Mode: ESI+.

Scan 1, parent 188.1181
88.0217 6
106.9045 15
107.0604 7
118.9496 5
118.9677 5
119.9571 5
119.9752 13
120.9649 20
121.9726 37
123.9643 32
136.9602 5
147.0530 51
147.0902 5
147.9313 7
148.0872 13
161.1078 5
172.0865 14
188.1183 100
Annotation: Ion formula probably C11H14N3+. This ion alone may not settle the call. RT 440 s.

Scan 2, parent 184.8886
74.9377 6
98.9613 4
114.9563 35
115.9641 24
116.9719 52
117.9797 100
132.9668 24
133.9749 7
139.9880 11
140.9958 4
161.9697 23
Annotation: Reads as inorganic or metal-containing ion. Confidence 0.80. RT 440 s.

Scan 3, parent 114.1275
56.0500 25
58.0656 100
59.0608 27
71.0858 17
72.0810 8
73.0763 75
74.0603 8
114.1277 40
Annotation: C7H16N+; most likely C7H15N as [M+H]+. No structure assigned. Confidence 0.75. RT 460 s.
Annotated peaks: 114.1277: C7H16N+ (precursor); 72.0810: C4H10N+ (C3H6 lost); 71.0858: C5H11+ (C2H5N lost); 58.0656: C3H8N+ (C4H8 lost); 56.0500: C3H6N+ (C4H10 lost)
Ranked candidates for C7H15N [M+H]+: N-ethenyl-3-methylbutan-1-amine, C=CNCCC(C)C, p=0.06; 1-(3-methylbutyl)aziridine, CC(C)CCN1CC1, p=0.05; none of these, p=0.89

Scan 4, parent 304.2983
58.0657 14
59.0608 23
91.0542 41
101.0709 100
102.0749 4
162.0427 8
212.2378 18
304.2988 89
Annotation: Ion formula C21H38N+; adduct and structure open. RT 462 s.

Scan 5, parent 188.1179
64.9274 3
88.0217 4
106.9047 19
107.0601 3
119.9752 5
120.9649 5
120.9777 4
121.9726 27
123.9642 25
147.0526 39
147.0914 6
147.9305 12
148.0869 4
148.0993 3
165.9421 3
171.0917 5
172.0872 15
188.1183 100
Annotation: Ion formula probably C11H14N3+. This scan alone may not settle the call. RT 482 s.

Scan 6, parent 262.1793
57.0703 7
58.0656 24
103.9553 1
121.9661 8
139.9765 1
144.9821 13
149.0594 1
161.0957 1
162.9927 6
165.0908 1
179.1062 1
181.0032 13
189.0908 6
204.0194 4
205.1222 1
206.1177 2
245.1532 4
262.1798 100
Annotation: Ion formula probably C16H24NO2+. This scan alone may not settle the call. RT 491 s.

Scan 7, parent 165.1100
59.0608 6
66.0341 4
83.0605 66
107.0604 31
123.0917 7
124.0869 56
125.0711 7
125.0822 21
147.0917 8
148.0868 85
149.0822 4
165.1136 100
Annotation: The ion at 83.0605 would be the monomer if this is a proton-bound dimer. Fragments with one fitting formula: 83.0605 C4H7N2+, 59.0608 C2H7N2+. RT 492 s.

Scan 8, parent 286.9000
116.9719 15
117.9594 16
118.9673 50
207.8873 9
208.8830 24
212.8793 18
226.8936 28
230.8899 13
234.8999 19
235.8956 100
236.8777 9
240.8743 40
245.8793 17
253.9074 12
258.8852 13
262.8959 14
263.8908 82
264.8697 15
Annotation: Reads as inorganic or metal-containing ion. Confidence 0.65. RT 494 s.

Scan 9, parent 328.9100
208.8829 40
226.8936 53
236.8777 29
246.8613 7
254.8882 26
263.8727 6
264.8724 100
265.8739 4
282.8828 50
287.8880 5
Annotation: Reads as inorganic or metal-containing ion. Confidence 0.80. RT 495 s.

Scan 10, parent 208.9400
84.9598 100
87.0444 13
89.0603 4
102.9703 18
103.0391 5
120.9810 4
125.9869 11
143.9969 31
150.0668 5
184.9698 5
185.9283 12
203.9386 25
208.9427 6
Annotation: Reads as inorganic or metal-containing ion. Confidence 0.80. RT 520 s.

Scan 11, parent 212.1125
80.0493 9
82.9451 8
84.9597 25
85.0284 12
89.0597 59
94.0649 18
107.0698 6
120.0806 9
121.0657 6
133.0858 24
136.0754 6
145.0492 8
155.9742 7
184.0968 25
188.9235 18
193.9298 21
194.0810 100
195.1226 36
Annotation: Ion formula probably C7H18NO6+. Much of the strong signal is not assigned to this ion. RT 523 s.

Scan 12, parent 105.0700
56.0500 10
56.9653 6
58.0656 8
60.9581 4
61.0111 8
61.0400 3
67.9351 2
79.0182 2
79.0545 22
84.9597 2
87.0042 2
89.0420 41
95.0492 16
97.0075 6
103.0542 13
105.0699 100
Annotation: Ion formula C8H9+; adduct and structure open. Possibly formed in the source. RT 543 s.

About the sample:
Source given for the study: environmental samples
Instrument: Q Exactive
Preparation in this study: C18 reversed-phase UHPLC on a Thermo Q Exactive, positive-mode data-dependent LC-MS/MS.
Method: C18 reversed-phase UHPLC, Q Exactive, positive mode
Title: EMP 500 Metabolomics
Tags: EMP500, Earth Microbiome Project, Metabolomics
